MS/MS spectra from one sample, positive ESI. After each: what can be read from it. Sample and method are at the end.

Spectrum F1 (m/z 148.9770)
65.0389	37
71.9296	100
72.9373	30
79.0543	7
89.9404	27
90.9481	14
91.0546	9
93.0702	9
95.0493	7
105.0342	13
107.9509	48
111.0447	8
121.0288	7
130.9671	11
Reads as inorganic or metal-containing ion. Confidence 0.80. Elutes at 364 s.

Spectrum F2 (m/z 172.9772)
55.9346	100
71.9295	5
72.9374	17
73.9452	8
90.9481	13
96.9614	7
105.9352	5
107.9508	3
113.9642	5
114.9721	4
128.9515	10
Reads as inorganic or metal-containing ion. Confidence 0.80. Elutes at 366 s.

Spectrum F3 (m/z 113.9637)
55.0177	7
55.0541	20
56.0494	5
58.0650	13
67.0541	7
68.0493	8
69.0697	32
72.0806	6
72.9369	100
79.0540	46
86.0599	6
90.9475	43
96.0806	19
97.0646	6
Likely iron adduct ion: FeC2H4NO+. A better scan would help confirm this. Confidence 0.95. Elutes at 369 s.

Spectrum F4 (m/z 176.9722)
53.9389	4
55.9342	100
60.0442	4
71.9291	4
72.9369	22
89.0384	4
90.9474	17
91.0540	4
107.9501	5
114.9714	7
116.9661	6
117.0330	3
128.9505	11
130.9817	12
Reads as inorganic or metal-containing ion. Confidence 0.80. Elutes at 370 s.

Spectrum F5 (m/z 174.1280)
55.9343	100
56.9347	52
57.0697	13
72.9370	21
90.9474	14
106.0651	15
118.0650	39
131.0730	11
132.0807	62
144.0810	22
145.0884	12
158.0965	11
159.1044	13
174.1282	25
C12H16N+; most likely C12H15N as [M+H]+. No structure assigned. Confidence 0.80. Elutes at 371 s.
Possible structures for C12H15N [M+H]+ (probability): 2,2,4-Trimethyl-1,2-dihydroquinoline, CC1=CC(C)(C)Nc2ccccc21, p=0.45; 2,2,3-trimethyl-1H-quinoline, CC1=Cc2ccccc2NC1(C)C, p=0.06; something else, p=0.49
Peak assignments: 174.1282: precursor; 159.1044: C11H13N+•; 158.0965: C11H12N+ loss of CH4; 145.0884: C10H11N+•; 144.0810: C10H10N+ loss of C2H6; 132.0807: C9H10N+ loss of C3H6; 131.0730: C9H9N+•; 118.0650: C8H8N+ loss of C4H8; 106.0651: C7H8N+ loss of C5H8; 57.0697: C4H9+

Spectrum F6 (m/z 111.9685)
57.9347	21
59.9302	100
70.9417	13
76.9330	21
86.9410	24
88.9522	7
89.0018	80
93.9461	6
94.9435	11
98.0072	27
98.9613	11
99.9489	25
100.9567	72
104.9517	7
Reads as inorganic or metal-containing ion. Confidence 0.80. Elutes at 373 s.

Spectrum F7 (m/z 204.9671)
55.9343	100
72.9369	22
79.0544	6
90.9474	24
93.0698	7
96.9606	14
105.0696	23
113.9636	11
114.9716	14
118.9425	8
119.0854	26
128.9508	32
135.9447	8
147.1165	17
Reads as inorganic or metal-containing ion. Confidence 0.80. Elutes at 373 s.

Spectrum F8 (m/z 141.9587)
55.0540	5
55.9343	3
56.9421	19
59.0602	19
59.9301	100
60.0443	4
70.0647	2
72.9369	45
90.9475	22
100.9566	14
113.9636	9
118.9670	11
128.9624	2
Reads as inorganic or metal-containing ion. Confidence 0.80. Elutes at 378 s.

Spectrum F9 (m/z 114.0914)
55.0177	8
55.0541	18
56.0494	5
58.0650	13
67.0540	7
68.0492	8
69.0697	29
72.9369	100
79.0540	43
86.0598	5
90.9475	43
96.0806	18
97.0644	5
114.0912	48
C6H12NO+; most likely C6H11NO as [M+H]+. No structure assigned. Elutes at 379 s.

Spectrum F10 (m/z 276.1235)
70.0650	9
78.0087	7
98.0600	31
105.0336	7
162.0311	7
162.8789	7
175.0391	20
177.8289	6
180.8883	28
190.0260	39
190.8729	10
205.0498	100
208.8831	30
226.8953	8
[M+H]+ of C15H17NO4; a weak lead is COc1cc2c(cc1C=CC(=O)N1CCCC1)OCO2 or something close to it. Confidence 0.50. Elutes at 379 s.
Possible structures for C15H17NO4 [M+H]+ (probability): COc1cc2c(cc1C=CC(=O)N1CCCC1)OCO2, p=0.20; COc1cc(C=CC(=O)N2CCCC2)cc2c1OCO2, p=0.05; something else, p=0.75
Peak assignments: 205.0498: C11H9O4+ loss of C4H9N; 190.0260: C10H6O4+•; 175.0391: C10H7O3+; 105.0336: C7H5O+; 98.0600: C5H8NO+; 70.0650: C4H8N+

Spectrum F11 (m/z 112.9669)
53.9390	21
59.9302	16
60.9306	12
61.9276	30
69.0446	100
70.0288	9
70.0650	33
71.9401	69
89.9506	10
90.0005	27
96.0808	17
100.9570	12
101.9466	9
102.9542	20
Reads as inorganic or metal-containing ion. Confidence 0.80. Elutes at 380 s.

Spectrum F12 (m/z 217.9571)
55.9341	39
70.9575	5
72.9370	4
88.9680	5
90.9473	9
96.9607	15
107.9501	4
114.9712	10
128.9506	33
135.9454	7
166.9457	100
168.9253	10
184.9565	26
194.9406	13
Reads as inorganic or metal-containing ion. Confidence 0.80. Elutes at 380 s.

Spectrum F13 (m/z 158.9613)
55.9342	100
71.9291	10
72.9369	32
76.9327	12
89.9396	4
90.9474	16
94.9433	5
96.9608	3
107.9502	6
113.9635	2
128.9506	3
Reads as inorganic or metal-containing ion. Confidence 0.80. Elutes at 382 s.

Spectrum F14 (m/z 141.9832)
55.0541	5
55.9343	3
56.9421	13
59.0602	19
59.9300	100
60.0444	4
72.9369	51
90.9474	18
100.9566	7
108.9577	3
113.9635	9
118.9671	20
Reads as inorganic or metal-containing ion. Confidence 0.80. Elutes at 387 s.

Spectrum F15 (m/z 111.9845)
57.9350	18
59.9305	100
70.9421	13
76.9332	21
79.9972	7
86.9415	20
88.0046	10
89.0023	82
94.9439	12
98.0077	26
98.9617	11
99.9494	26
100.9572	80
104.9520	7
Reads as inorganic or metal-containing ion. Confidence 0.80. Elutes at 387 s.

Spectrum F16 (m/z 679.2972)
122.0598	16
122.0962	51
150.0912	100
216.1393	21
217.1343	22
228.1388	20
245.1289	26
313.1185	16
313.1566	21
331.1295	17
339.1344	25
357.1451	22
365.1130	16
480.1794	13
Ion formula probably C35H43N4O10+. This spectrum alone may not be enough to confirm it. Confidence 0.72. Elutes at 388 s.
Possible structures for C35H42N4O10 [M+H]+ (probability): Hv-NCC-1, COC(=O)C1C(=O)c2c([nH]c(Cc3[nH]c(C=O)c(C)c3CCO)c2C)C1c1[nH]c(CC2NC(=O)C(C(O)CO)=C2C)c(C)c1CCC(=O)O, p=0.36; something else, p=0.64
Peak assignments: 365.1130: C20H17N2O5+; 357.1451: C19H21N2O5+; 339.1344: C19H19N2O4+; 331.1295: C17H19N2O5+; 313.1566: C21H19N3+•; 313.1185: C17H17N2O4+; 245.1289: C14H17N2O2+; 228.1388: C15H18NO+; 150.0912: C9H12NO+; 122.0962: C8H12N+; 122.0598: C7H8NO+

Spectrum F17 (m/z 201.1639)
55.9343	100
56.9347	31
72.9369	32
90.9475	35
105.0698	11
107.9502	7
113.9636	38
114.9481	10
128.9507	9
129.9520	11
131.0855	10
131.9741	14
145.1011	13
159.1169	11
Ion formula probably C15H21+. Much of the strong signal is not assigned to this ion. Elutes at 391 s.

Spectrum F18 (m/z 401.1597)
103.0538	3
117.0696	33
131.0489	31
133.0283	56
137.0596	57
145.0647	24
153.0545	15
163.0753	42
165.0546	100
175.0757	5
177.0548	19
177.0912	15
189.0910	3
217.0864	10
Ion formula probably C22H25O7+. Confidence 0.59. Elutes at 393 s.
Peak assignments: 217.0864: C13H13O3+; 177.0912: C11H13O2+; 177.0548: C10H9O3+; 175.0757: C11H11O2+; 165.0546: C9H9O3+; 163.0753: C10H11O2+; 153.0545: C8H9O3+; 145.0647: C10H9O+; 137.0596: C8H9O2+; 133.0283: C8H5O2+; 131.0489: C9H7O+; 117.0696: C9H9+

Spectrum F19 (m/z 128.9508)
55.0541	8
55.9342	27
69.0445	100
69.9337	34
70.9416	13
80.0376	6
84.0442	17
Ion formula probably C2H3Cl2O2+. This spectrum alone may not be enough to confirm it. Much of the strong signal is not assigned to this ion. Elutes at 393 s.

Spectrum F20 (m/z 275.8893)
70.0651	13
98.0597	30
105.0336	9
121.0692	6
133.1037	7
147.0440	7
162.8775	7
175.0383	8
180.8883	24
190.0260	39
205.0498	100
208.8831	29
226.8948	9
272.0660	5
Fragments with one fitting formula: 70.0651 C4H8N+. Formula: undetermined. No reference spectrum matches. Elutes at 397 s.

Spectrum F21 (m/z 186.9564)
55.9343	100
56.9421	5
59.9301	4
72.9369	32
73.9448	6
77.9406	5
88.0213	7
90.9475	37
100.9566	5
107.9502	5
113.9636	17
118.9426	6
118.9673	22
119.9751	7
Reads as inorganic or metal-containing ion. Confidence 0.80. Elutes at 397 s.

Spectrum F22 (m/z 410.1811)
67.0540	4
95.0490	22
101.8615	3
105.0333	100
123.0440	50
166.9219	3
Ion formula probably C20H28NO8+. Confidence 0.89. Elutes at 400 s.
Peak assignments: 123.0440: C7H7O2+; 105.0333: C7H5O+; 95.0490: C6H7O+

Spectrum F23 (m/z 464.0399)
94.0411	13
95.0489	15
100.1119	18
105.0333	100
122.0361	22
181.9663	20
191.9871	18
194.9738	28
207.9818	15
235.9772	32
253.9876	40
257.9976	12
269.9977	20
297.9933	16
Fragments with one fitting formula: 100.1119 C6H14N+, 95.0489 C6H7O+. Candidate ion formulas, none certain: C18H14N3O10S+ 0.18. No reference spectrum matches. Elutes at 401 s.

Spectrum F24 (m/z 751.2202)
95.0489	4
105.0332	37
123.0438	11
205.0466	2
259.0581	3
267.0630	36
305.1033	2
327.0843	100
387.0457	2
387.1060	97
C36H40NaO16+; most likely C18H20O8 as [2M+Na]+. No structure assigned. Likely class: Benzene and substituted derivatives. This ion alone may not settle the call. Confidence 0.90. Elutes at 401 s.
Peak assignments: 387.1060: C20H19O8+; 327.0843: C16H16NaO6+; 267.0630: C14H12NaO4+; 123.0438: C7H7O2+; 105.0332: C7H5O+

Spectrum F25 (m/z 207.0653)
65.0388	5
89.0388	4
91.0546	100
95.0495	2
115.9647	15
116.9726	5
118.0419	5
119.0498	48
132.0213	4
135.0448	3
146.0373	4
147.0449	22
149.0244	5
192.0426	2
The ion is C11H11O4+. A better scan would help confirm this. Confidence 0.98. Elutes at 401 s.
Possible structures (probability): Sinapic acid, COc1cc(C=CC(=O)O)cc(OC)c1O as [M+H-H2O]+, p=0.30; 3-(4-hydroxy-3,5-dimethoxyphenyl)prop-2-ynal, COc1cc(C#CC=O)cc(OC)c1O as [M+H]+, p=0.05; something else, p=0.65
Peak assignments: 119.0498: C8H7O+ loss of C3H4O3; 91.0546: C7H7+; 65.0388: C5H5+

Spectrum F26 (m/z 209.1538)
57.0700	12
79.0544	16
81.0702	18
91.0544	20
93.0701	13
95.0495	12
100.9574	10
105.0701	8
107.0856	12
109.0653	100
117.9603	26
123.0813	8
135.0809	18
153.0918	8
C13H21O2+; most likely C13H20O2 as [M+H]+. No structure assigned. Confidence 0.82. Elutes at 402 s.
Peak assignments: 135.0809: C9H11O+ loss of C4H10O; 109.0653: C7H9O+; 107.0856: C8H11+; 105.0701: C8H9+; 95.0495: C6H7O+; 93.0701: C7H9+; 91.0544: C7H7+; 81.0702: C6H9+; 79.0544: C6H7+; 57.0700: C4H9+

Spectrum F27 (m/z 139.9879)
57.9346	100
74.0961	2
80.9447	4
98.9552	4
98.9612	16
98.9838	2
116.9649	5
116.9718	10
Reads as inorganic or metal-containing ion. Confidence 0.80. Elutes at 403 s.

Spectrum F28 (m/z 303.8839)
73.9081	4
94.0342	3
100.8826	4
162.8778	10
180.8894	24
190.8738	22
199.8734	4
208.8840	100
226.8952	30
Reads as inorganic or metal-containing ion. Confidence 0.80. Elutes at 405 s.

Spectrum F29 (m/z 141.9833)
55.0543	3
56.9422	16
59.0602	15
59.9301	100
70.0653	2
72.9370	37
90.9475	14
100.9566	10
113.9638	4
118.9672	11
Reads as inorganic or metal-containing ion. Confidence 0.80. Elutes at 412 s.

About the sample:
Organism: Piper
Acquired on: Orbitrap ID-X
Preparation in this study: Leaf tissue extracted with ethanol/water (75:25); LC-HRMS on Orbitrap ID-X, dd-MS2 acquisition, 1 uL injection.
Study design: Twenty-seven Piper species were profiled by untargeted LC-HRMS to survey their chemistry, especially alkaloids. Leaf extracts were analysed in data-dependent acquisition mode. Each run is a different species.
This injection: method: LC-HRMS Orbitrap ID-X, dd-MS2, 1 uL injection; extract: ethanol/water 75:25; material: leaf
Data set: Piper Plants LC-HRMS Screening
Keywords: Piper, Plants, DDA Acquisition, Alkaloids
